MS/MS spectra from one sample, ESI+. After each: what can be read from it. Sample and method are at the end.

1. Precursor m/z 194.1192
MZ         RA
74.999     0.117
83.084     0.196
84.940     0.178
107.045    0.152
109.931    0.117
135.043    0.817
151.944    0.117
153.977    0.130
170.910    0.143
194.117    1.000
Best ion formula, uncertain: C11H16NO2+. A better scan would help confirm this. Retention 5.6 min.

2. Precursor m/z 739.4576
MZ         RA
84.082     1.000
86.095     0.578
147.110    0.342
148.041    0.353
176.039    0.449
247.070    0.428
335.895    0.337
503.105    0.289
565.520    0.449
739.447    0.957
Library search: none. Formula: undetermined. Retention 5.6 min.

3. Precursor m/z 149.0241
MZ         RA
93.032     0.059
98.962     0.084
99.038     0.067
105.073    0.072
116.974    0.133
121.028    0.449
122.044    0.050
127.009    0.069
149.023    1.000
Ion formula C8H5O3+; adduct and structure open. Retention 5.7 min.

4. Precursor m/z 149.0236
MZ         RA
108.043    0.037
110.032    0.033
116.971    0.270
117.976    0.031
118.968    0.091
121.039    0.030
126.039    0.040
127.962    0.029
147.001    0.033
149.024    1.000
Ion formula C8H5O3+; adduct and structure open. A better scan would help confirm this. Retention 5.7 min.

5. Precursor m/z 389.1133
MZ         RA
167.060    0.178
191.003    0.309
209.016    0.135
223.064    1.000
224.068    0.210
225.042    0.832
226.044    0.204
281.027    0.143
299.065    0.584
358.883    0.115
Best ion formula, uncertain: C20H16F3N2O3+. A better scan would help confirm this. Confidence 0.81. Retention 5.7 min.
Peaks: m/z 167.060 C11H7N2+ | m/z 225.042 C13H7NO3+•

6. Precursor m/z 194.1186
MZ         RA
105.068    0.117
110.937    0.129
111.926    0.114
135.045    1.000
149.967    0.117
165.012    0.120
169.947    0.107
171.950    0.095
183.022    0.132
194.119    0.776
Best ion formula, uncertain: C11H16NO2+. Confidence 0.67. Retention 5.7 min.
Peaks: m/z 135.045 C8H7O2+ | m/z 194.119 C11H16NO2+ (precursor)

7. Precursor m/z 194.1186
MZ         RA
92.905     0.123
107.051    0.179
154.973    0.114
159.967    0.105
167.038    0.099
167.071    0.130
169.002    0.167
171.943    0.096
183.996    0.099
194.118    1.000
Best ion formula, uncertain: C11H16NO2+. Retention 5.8 min.

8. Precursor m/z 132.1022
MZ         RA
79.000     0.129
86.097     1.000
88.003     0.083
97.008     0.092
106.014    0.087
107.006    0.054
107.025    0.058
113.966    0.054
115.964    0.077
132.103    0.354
Likely formula C6H13NO2 ([M+H]+, ion C6H14NO2+). Class: Carboxylic acids and derivatives. Confidence 0.81. Retention 5.8 min.
Chance of each structure for C6H13NO2 [M+H]+: Leucine, CC(C)CC(N)C(=O)O, p=0.30 | Isoleucine, CCC(C)C(N)C(=O)O, p=0.03 | other, p=0.67
Peaks: m/z 86.097 C5H12N+ | m/z 132.103 C6H14NO2+ (precursor)

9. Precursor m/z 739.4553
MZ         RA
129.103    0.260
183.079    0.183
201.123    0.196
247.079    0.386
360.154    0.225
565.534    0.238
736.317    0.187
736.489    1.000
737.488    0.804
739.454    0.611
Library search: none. Formula: undetermined. Retention 5.9 min.

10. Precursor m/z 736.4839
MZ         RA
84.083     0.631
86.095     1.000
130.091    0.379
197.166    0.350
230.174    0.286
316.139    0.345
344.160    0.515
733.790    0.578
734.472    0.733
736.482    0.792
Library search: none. Formula: undetermined. Retention 5.9 min.

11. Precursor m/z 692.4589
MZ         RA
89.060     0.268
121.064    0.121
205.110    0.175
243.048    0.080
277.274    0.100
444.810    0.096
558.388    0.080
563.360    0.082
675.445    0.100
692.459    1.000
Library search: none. Formula: undetermined. Retention 5.9 min.

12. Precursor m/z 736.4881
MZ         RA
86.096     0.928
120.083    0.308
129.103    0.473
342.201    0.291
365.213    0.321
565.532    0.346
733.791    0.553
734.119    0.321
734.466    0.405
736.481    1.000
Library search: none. Formula: undetermined. Retention 5.9 min.

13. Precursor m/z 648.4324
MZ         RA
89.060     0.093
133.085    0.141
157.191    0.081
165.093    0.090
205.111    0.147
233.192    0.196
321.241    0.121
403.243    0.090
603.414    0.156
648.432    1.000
Best ion formula, uncertain: C33H62NO11+. This spectrum alone may not be enough to confirm it. Confidence 0.73. Retention 6.0 min.
Peaks: m/z 89.060 C4H9O2+ | m/z 133.085 C6H13O3+ | m/z 205.111 C12H15NO2+• | m/z 233.192 C16H25O+ | m/z 321.241 C20H33O3+ | m/z 603.414 C32H59O10+ | m/z 648.432 C33H62NO11+ (precursor)

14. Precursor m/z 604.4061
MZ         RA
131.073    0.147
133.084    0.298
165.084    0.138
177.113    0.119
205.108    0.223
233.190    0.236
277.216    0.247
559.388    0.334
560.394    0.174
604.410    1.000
Best ion formula, uncertain: C28H62NO10S+. This spectrum alone may not be enough to confirm it. Retention 6.0 min.

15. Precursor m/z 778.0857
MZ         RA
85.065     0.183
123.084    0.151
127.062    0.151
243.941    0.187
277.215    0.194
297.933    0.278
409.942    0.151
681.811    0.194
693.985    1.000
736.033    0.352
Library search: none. Formula: undetermined. Retention 6.0 min.

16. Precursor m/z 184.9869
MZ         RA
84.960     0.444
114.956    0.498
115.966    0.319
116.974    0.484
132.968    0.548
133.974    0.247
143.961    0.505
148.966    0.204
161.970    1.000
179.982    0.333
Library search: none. Formula: undetermined. Neutral losses: 2 H2O to 148.966. Retention 6.1 min.

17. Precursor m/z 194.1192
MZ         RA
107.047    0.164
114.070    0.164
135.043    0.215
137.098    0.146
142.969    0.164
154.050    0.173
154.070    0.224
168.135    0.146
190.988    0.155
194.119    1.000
Ion formula C11H16NO2+; adduct and structure open. A better scan would help confirm this. Some main peaks are unassigned, so the spectrum may be mixed. Retention 6.2 min.

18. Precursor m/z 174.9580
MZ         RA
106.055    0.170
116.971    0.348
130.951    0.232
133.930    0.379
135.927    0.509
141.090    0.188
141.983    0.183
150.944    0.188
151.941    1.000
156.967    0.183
Likely inorganic or metal-containing ion. A better scan would help confirm this. Confidence 0.78. Retention 6.2 min.

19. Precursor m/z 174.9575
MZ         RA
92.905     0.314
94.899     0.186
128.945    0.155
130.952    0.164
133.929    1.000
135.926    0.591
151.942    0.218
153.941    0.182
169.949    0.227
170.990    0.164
Likely inorganic or metal-containing ion. Confidence 0.80. Retention 6.2 min.

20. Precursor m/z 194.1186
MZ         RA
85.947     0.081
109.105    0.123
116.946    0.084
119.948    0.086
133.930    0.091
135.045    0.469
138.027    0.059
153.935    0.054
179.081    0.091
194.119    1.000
Best ion formula, uncertain: C11H16NO2+. Retention 6.2 min.

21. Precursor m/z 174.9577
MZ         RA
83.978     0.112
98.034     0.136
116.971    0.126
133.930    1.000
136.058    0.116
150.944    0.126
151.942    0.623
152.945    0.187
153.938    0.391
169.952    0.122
Likely inorganic or metal-containing ion. Confidence 0.80. Retention 6.3 min.

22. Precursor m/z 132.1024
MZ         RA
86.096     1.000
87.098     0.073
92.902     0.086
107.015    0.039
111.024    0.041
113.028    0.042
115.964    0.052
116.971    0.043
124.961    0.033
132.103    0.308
Likely formula C6H13NO2 ([M+H]+, ion C6H14NO2+). Class: Carboxylic acids and derivatives. A better scan would help confirm this. Confidence 0.93. Retention 6.3 min.
Chance of each structure for C6H13NO2 [M+H]+: Leucine, CC(C)CC(N)C(=O)O, p=0.47 | Isoleucine, CCC(C)C(N)C(=O)O, p=0.06 | other, p=0.47
Peaks: m/z 86.096 C5H12N+ | m/z 132.103 C6H14NO2+ (precursor)

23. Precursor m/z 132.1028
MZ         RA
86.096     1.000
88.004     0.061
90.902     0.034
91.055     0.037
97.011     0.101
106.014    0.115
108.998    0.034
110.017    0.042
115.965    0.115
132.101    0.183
[M+H]+ of C6H13NO2; a weak lead is Leucine, CC(C)CC(N)C(=O)O or something close to it. Confidence 0.52. Retention 6.3 min.
Chance of each structure for C6H13NO2 [M+H]+: Leucine, CC(C)CC(N)C(=O)O, p=0.52 | Isoleucine, CCC(C)C(N)C(=O)O, p=0.07 | other, p=0.41
Peaks: m/z 86.096 C5H12N+ | m/z 132.101 C6H14NO2+ (precursor)

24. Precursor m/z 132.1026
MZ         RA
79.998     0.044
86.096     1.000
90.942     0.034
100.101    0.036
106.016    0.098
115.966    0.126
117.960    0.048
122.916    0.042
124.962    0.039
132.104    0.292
[M+H]+ of C6H13NO2; a weak lead is Leucine, CC(C)CC(N)C(=O)O or something close to it. Class: Carboxylic acids and derivatives. Confidence 0.50. Retention 6.4 min.
Chance of each structure for C6H13NO2 [M+H]+: Leucine, CC(C)CC(N)C(=O)O, p=0.50 | Isoleucine, CCC(C)C(N)C(=O)O, p=0.07 | other, p=0.43
Peaks: m/z 86.096 C5H12N+

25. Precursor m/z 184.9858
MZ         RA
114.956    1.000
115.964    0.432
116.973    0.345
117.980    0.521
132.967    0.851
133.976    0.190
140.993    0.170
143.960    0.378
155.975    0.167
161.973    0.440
Likely inorganic or metal-containing ion. A better scan would help confirm this. Confidence 0.78. Retention 6.5 min.

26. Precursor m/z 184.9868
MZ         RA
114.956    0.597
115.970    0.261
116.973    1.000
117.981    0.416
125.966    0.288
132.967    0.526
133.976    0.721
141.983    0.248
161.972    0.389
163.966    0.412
Likely inorganic or metal-containing ion. A better scan would help confirm this. Confidence 0.77. Retention 6.5 min.

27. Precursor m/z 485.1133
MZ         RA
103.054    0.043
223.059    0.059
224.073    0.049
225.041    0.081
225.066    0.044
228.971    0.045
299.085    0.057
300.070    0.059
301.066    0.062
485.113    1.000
Best ion formula, uncertain: C23H21F3N2NaO3S+. This ion alone may not settle the call. Confidence 0.83. Retention 6.6 min.
Peaks: m/z 103.054 C8H7+ | m/z 225.041 C8H11F2O3S+ | m/z 300.070 C16H14NO3S+ | m/z 485.113 C23H21F3N2NaO3S+ (precursor)

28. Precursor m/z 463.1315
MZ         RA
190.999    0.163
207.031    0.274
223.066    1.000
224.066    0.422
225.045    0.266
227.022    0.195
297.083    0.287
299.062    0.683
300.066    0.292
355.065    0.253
Best ion formula, uncertain: C23H22F3N2O3S+. Confidence 0.58. Retention 6.6 min.
Peaks: m/z 207.031 C5H10F3O3S+ | m/z 223.066 C14H8FN2+

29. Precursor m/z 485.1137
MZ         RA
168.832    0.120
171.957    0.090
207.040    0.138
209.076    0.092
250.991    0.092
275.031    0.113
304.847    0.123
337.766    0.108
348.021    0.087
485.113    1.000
Best ion formula, uncertain: C23H21F3N2NaO3S+. This ion alone may not settle the call. Confidence 0.73. Retention 6.6 min.
Peaks: m/z 171.957 C5F3NaS+• | m/z 485.113 C23H21F3N2NaO3S+ (precursor)

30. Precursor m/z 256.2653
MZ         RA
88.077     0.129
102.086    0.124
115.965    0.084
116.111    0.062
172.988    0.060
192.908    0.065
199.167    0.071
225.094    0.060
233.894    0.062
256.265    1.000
Best ion formula, uncertain: C16H34NO+. A better scan would help confirm this. Retention 6.6 min.

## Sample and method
MS platform: maXis
Preparation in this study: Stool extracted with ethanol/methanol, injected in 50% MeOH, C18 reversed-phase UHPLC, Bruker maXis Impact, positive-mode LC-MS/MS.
This injection: run type: pooled QC
Title: CMI - UVA Fecal Metabolomics 10.11.2018
MassIVE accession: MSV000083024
